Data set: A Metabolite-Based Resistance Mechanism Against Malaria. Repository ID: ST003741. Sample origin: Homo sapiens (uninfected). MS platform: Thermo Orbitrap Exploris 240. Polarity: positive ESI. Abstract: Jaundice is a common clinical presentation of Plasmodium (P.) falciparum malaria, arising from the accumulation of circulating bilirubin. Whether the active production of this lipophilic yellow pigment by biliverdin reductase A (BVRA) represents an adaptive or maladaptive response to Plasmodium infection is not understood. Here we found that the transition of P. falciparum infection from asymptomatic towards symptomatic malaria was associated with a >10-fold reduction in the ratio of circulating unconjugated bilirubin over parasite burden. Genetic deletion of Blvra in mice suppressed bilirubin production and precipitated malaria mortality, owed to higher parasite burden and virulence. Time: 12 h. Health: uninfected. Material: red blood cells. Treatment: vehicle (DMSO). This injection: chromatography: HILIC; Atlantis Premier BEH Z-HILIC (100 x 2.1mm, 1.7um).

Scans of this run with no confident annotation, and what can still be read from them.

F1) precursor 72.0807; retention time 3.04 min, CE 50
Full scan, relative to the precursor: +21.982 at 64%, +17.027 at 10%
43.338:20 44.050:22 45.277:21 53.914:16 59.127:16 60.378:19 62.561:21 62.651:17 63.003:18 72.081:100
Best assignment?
Ion C4H10N+, likely [M+H]+ of C4H9N; structure open. Some main peaks are unassigned, so the spectrum may be mixed.

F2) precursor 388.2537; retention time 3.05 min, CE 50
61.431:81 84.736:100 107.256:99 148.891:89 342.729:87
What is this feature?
Ion formula probably C16H38NO9+. This scan alone may not settle the call. Some main peaks are unassigned, so the spectrum may be mixed.

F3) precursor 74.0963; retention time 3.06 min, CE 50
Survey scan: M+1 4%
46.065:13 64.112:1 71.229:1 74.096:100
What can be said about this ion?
The ion is C4H12N+. Class: Organonitrogen compounds. This scan alone may not settle the call.
Peak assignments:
- 46.065 C2H8N+
- 74.096 C4H12N+ (precursor)

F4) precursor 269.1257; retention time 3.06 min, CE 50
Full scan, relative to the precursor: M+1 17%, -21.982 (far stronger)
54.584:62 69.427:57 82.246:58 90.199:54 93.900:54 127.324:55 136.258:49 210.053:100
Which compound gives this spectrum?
The ion is C14H18N2NaO2+. This scan alone may not settle the call. Some main peaks are unassigned, so the spectrum may be mixed.

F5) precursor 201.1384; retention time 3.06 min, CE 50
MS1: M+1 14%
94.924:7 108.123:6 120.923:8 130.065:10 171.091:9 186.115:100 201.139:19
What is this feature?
Ion C13H17N2+, likely [M+H]+ of C13H16N2; structure open.
Peak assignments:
- 130.065 C9H8N+
- 171.091 C11H11N2+
- 186.115 C12H14N2+•
- 201.139 C13H17N2+ (precursor)

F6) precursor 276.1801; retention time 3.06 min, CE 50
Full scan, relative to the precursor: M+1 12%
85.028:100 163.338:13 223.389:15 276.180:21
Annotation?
The ion is C13H26NO5+. This scan alone may not settle the call.
Peak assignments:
- 85.028 C4H5O2+
- 276.180 C13H26NO5+ (precursor)

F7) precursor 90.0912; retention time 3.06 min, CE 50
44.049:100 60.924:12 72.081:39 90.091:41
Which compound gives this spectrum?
Ion C4H12NO+, likely [M+H]+ of C4H11NO; structure open. The spectrum may be mixed.
Peak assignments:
- 44.049 C2H6N+
- 72.081 C4H10N+
- 90.091 C4H12NO+ (precursor)
Chance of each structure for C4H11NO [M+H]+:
- 0.41 Dimethylethanolamine, CN(C)CCO
- 0.08 2-(ethylamino)ethanol, CCNCCO
- 0.03 propan-2-yloxymethanamine, CC(C)OCN
- 0.48 other

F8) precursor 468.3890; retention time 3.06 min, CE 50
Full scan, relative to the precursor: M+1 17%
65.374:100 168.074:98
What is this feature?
The ion is C24H54NO7+. This scan alone may not settle the call. Some main peaks are unassigned, so the spectrum may be mixed.

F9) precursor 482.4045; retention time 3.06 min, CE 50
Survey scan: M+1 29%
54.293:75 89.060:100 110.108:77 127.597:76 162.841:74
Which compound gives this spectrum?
The ion is C25H56NO7+. This scan alone may not settle the call. Some main peaks are unassigned, so the spectrum may be mixed.

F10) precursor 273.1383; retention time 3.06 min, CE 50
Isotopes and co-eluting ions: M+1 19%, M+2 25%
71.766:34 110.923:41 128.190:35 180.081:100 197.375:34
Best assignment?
Ion formula probably C19H17N2+. This scan alone may not settle the call. Some main peaks are unassigned, so the spectrum may be mixed.

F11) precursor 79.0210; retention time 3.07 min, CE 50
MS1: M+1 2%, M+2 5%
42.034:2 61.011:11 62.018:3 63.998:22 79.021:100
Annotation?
Dimethyl sulfoxide, C[S+](C)[O-]; C2H6OS, [M+H]+. No standard was run.
Peak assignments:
- 61.011 C2H5S+
- 79.021 C2H7OS+ (precursor)
Chance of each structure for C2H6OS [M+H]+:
- 0.90 Dimethyl sulfoxide, C[S+](C)[O-]
- 0.10 other

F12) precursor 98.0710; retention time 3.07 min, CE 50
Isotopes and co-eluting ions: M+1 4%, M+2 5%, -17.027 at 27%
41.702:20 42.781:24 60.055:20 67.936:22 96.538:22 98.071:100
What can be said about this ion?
The ion is C4H8N3+. This scan alone may not settle the call.

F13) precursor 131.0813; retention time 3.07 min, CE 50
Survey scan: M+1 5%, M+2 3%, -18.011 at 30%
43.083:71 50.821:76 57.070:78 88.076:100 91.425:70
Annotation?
Ion C5H11N2O2+, likely [M+H]+ of C5H10N2O2; structure open.

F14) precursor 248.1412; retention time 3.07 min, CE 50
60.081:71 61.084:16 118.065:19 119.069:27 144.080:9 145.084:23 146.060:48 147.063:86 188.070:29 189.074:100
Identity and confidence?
No confident match or formula. The spectrum may be mixed.

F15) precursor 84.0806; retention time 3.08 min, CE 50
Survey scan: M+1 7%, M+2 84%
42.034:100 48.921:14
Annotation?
Ion C5H10N+, likely [M+H]+ of C5H9N; structure open. This scan alone may not settle the call.
Peak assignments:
- 42.034 C2H4N+
Chance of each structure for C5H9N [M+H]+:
- 0.13 Pentanenitrile, CCCCC#N
- 0.04 Isovaleronitrile, CC(C)CC#N
- 0.83 other
